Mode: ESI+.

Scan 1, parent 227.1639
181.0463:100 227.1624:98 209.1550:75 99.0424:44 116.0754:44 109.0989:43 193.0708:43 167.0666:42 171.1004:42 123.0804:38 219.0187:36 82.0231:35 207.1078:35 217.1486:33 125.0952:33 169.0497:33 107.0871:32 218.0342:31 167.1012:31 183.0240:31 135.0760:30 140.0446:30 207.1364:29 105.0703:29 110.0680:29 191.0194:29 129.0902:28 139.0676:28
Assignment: Best ion formula, uncertain: C13H23O3+. Some main peaks are unassigned, so the spectrum may be mixed. RT = 0.9 min

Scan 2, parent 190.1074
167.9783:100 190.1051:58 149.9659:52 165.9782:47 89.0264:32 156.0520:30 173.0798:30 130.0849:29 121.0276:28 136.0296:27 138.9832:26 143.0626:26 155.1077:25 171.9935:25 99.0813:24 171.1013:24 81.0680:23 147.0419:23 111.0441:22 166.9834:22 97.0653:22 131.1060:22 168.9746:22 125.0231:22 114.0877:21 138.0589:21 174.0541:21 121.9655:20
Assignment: Precursor loses NH3 to 173.0798. Small ions: 99.0813 C6H11O+, 97.0653 C6H9O+. Formula: undetermined. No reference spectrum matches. RT = 1.2 min

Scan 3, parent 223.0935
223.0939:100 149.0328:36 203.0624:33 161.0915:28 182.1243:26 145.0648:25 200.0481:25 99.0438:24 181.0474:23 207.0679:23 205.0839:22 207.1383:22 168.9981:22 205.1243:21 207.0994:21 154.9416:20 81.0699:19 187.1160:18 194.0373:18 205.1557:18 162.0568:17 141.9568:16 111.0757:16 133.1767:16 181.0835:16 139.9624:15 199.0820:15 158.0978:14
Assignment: Best ion formula, uncertain: C10H16NaO4+. This ion alone may not settle the call. Some main peaks are unassigned, so the spectrum may be mixed. RT = 1.7 min

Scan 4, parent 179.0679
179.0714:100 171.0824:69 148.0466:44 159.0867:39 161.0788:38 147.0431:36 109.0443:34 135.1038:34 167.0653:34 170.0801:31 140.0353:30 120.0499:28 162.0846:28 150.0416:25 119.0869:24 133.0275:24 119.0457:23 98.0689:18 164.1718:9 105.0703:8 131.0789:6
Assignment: Precursor loses C2H4O2 to 119.0457. Formula: undetermined. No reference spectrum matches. RT = 1.8 min

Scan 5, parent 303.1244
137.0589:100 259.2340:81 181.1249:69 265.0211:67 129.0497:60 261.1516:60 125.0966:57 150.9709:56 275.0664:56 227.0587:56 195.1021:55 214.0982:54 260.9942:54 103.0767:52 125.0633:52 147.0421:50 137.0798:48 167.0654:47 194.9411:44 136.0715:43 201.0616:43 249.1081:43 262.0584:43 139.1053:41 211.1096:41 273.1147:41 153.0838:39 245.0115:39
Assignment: Precursor loses CH2O to 273.1147. Small ions: 125.0966 C8H13O+. Formula: undetermined. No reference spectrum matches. RT = 1.7 min

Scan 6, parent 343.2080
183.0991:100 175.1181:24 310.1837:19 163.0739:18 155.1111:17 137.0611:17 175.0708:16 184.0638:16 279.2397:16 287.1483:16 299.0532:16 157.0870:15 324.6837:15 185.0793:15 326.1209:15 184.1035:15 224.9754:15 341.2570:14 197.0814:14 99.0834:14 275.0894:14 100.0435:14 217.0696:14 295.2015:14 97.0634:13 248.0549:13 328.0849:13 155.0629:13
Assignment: Best ion formula, uncertain: C16H32NaO6+. This spectrum alone may not be enough to confirm it. Some main peaks are unassigned, so the spectrum may be mixed. RT = 1.5 min

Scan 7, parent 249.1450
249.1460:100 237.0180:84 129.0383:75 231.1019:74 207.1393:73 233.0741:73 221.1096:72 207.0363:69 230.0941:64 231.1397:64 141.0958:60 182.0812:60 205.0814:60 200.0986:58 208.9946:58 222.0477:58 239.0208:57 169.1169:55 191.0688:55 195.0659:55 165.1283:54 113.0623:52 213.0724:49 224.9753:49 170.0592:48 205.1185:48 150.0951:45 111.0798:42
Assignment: Ion formula C13H22NaO3+; adduct and structure open. This ion alone may not settle the call. Some main peaks are unassigned, so the spectrum may be mixed. RT = 1.2 min

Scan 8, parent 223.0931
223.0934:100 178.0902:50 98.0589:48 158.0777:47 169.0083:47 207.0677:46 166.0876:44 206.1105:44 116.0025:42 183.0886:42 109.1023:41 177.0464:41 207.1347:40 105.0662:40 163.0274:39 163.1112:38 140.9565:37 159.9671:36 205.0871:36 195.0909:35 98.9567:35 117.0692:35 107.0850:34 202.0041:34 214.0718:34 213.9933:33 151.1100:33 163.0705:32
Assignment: Best ion formula, uncertain: C10H16NaO4+. This ion alone may not settle the call. Some main peaks are unassigned, so the spectrum may be mixed. RT = 1.2 min

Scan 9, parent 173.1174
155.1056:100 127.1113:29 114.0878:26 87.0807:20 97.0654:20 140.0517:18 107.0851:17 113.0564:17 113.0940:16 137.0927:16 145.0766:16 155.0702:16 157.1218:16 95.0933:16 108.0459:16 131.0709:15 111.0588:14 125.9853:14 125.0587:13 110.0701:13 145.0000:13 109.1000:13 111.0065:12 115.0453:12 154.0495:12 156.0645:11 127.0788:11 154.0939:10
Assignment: Likely formula C9H16O3 ([M+H]+, ion C9H17O3+). RT = 1.1 min

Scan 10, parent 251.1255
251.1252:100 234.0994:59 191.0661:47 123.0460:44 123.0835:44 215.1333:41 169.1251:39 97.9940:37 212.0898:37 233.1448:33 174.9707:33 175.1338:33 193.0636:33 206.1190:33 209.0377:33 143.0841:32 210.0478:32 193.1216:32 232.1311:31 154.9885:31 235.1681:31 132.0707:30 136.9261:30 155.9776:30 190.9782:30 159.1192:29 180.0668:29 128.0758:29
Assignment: Best ion formula, uncertain: C12H20NaO4+. This scan alone may not settle the call. Some main peaks are unassigned, so the spectrum may be mixed. RT = 1.0 min

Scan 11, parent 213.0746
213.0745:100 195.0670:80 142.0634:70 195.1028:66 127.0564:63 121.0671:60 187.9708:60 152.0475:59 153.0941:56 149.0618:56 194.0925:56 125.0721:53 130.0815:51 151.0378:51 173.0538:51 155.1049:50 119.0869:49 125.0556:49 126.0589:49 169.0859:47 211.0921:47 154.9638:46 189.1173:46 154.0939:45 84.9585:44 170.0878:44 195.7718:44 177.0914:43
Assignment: Best ion formula, uncertain: C10H13O5+. This scan alone may not settle the call. Some main peaks are unassigned, so the spectrum may be mixed. RT = 1.3 min

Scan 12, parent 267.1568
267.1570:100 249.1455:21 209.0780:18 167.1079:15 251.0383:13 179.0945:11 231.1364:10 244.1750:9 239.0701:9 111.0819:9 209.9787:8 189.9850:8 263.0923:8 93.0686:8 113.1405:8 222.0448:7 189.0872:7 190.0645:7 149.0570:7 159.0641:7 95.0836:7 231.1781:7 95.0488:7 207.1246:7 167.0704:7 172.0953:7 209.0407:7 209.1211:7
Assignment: Best ion formula, uncertain: C13H24NaO4+. RT = 1.5 min

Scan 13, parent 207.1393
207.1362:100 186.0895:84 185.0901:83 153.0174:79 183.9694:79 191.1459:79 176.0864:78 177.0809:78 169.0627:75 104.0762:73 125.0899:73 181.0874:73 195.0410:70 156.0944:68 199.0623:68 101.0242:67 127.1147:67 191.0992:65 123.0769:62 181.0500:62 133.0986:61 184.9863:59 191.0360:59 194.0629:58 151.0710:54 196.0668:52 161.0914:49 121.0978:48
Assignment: The ion at 104.0762 would be the monomer if this is a proton-bound dimer. Formula: undetermined. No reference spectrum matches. RT = 1.5 min

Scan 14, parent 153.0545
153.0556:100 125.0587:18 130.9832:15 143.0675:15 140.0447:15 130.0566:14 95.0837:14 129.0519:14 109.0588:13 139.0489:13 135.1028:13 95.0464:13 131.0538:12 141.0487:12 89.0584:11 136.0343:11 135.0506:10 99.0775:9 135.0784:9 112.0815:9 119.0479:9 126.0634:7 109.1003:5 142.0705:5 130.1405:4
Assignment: Best ion formula, uncertain: C8H9O3+. Some main peaks are unassigned, so the spectrum may be mixed. RT = 1.5 min

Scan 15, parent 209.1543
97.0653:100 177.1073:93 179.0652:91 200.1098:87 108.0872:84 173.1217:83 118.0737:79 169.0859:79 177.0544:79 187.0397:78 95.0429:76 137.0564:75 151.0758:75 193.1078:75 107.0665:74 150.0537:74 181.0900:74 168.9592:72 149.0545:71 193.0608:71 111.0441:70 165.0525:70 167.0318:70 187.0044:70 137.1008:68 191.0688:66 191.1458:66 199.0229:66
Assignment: Ion formula C13H21O2+; adduct and structure open. Some main peaks are unassigned, so the spectrum may be mixed. RT = 1.0 min

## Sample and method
Sample origin: Homo sapiens
Acquired on: maXis
Material: house wall surface swab
Title: Amazon urbanization skin and environmental samples
